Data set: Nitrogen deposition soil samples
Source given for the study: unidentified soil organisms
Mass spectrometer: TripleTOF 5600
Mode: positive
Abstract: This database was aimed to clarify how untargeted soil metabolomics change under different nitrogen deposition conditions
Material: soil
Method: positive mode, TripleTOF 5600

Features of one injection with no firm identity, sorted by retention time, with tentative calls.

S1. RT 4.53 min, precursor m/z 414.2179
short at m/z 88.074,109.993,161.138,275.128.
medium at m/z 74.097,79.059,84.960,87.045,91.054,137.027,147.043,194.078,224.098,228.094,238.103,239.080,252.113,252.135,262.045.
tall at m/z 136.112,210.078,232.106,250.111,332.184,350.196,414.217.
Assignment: Small ions: 87.045 C4H7O2+, 74.097 C4H12N+.

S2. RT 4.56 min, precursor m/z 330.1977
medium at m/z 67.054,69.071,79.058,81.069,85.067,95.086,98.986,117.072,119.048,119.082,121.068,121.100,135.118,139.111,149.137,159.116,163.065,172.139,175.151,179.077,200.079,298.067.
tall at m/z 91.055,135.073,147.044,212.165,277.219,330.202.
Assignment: Small ions: 135.118 C10H15+, 95.086 C7H11+, 91.055 C7H7+, 69.071 C5H9+.

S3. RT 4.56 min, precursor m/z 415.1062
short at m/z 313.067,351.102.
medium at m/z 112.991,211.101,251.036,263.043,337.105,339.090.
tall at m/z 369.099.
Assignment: Mass differences fit CH2O2 to 369.099. Tentative formulas, best first: C21H20ClN2O5+ (95% of fragment height); C19H19N4O5S+ (100% of fragment height).

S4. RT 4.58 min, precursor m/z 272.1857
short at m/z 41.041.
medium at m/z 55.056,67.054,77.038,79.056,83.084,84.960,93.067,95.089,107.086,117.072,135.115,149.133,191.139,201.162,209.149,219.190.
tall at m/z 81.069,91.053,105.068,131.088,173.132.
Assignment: Best ion formula, uncertain: C14H26NO4+. A better scan would help confirm this.

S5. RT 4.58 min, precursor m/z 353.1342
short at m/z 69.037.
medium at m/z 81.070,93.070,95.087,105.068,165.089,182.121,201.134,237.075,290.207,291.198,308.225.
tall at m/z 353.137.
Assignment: Composition C19H22NaO5+; not identified further. This ion alone may not settle the call.

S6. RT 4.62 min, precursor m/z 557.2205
short at m/z 281.090,299.095 [C10H19O10+],453.152,511.099.
medium at m/z 195.061,213.075,281.104 [C14H17O6+],299.116,367.132,385.148,453.170 [C20H30NaO10+ (C4H8O3 lost)],471.182 [C20H32NaO11+ (C4H6O2 lost)].
tall at m/z 557.217 [C24H38NaO13+ (precursor)].
Assignment: Composition C24H38NaO13+; not identified further. Likely class: Carboxylic acids and derivatives. (p = 1.00)

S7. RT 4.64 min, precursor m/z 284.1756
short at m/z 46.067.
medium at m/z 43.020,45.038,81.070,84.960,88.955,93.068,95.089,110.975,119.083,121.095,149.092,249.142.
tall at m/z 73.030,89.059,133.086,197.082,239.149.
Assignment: Small ions: 81.070 C6H9+.

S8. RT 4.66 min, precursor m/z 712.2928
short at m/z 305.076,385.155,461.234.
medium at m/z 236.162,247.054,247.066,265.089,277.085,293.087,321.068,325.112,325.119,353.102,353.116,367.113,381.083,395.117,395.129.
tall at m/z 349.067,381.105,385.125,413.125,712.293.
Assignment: Tentative formulas, best first: C30H51NO16P+ (100% of fragment height).
